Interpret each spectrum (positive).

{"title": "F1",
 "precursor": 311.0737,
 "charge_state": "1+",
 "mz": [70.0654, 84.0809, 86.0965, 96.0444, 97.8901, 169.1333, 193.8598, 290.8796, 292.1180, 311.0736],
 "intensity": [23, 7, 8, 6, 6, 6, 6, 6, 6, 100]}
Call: Fragments with one fitting formula: 96.0444 C5H6NO+, 86.0965 C5H12N+, 84.0809 C5H10N+, 70.0654 C4H8N+. Commonly read as 86.0965 (leucine or isoleucine immonium), 84.0809 (lysine or pipecolate immonium), 70.0654 (proline immonium), though other structures fit. Elutes at 46 s.

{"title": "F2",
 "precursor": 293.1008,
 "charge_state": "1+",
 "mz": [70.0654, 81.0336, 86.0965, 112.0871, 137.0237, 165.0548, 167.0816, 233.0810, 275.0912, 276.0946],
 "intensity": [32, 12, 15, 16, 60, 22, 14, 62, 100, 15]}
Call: Neutral losses: H2O to 275.0912, C2H4O2 to 233.0810. Fragments with one fitting formula: 167.0816 C8H11N2O2+, 112.0871 C5H10N3+, 86.0965 C5H12N+, 81.0336 C5H5O+, 70.0654 C4H8N+. Commonly read as 70.0654 (proline immonium), though other structures fit. Ranked ion formulas (unconfirmed): C14H14N4NaO2+ 0.24. Elutes at 74 s.

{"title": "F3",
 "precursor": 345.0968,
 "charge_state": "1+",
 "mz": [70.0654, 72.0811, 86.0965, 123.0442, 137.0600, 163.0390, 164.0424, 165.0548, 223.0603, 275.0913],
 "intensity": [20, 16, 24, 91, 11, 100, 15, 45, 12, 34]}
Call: Fragments with one fitting formula: 137.0600 C8H9O2+, 123.0442 C7H7O2+, 86.0965 C5H12N+, 72.0811 C4H10N+, 70.0654 C4H8N+. Commonly read as 86.0965 (leucine or isoleucine immonium), 70.0654 (proline immonium), though other structures fit. Elutes at 145 s.

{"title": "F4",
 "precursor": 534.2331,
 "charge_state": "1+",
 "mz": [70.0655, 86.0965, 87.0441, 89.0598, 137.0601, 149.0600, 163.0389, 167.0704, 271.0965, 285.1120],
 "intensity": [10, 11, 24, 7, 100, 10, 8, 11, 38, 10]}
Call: Likely formula C27H32O10 ([M+NH4]+, ion C27H36NO10+). Elutes at 154 s.
Chance of each structure for C27H32O10 [M+NH4]+: COc1cc(C(O)C(CO)Oc2ccc(C(O)C(CO)c3ccc(O)c(OC)c3)cc2OC)ccc1O: 0.32 | COc1cc(C(O)C(CO)Oc2ccc(C(O)C(CO)Oc3ccccc3OC)cc2OC)ccc1O: 0.06 | none of these: 0.62
Peaks: m/z 87.0441 C4H7O2+ | m/z 89.0598 C4H9O2+ | m/z 137.0601 C8H9O2+ | m/z 149.0600 C9H9O2+ | m/z 163.0389 C9H7O3+ | m/z 167.0704 C9H11O3+ | m/z 271.0965 C16H15O4+ | m/z 285.1120 C17H17O4+

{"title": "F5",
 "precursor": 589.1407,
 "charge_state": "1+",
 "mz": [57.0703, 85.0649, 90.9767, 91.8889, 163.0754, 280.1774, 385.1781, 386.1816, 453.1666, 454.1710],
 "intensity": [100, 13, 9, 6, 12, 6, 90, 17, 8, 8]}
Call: Fragments with one fitting formula: 85.0649 C5H9O+, 57.0703 C4H9+. Elutes at 376 s.

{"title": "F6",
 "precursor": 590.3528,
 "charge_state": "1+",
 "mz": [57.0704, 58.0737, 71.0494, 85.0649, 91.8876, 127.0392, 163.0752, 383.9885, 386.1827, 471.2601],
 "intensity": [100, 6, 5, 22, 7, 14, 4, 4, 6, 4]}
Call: Fragments with one fitting formula: 127.0392 C6H7O3+, 85.0649 C5H9O+, 57.0704 C4H9+. Elutes at 379 s.

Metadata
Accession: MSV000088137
